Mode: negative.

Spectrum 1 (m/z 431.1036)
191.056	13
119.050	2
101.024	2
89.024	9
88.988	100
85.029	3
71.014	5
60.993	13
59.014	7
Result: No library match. Candidate ion formulas, none certain: C19H19N4O6S-, score 0.66. Top candidate: [M-H]- of C19H20N4O6S. Under C19H19N4O6S-: main product ions: 191.056 C7H11O6-, 89.024 C3H5O3-, 88.988 C2HO4-, 71.014 C3H3O2-, 60.993 CHO3-, 59.014 C2H3O2-. Collision energy 27.5.

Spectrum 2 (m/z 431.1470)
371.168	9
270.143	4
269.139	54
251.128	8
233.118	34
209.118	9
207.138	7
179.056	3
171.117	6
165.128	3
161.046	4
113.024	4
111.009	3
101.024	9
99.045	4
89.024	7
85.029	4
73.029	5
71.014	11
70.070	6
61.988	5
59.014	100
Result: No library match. Formula: undetermined. By mass alone: 101.024 C4H5O3-, 89.024 C3H5O3-, 73.029 C3H5O2-, 71.014 C3H3O2-, 59.014 C2H3O2-. Collision energy 27.5.

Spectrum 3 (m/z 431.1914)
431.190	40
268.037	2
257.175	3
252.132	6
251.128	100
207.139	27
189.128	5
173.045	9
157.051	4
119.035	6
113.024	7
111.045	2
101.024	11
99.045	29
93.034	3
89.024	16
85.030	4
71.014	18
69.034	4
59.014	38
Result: C20H31O10-; most likely C20H32O10 as [M-H]-. No structure assigned. Collision energy 27.5.
Peaks:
  431.190 precursor
  207.139 C13H19O2-
  189.128 C13H17O-
  119.035 C4H7O4-
  113.024 C5H5O3-
  101.024 C4H5O3-
  99.045 C5H7O2-
  89.024 C3H5O3-
  71.014 C3H3O2-
  69.034 C4H5O-
  59.014 C2H3O2-

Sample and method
Organism listed for the study: Osmanthus fragrans
Mass spectrometer: Q Exactive
Study: Reference metabolome of Osmanthus fragrans, several tissues, redundant spectra removed
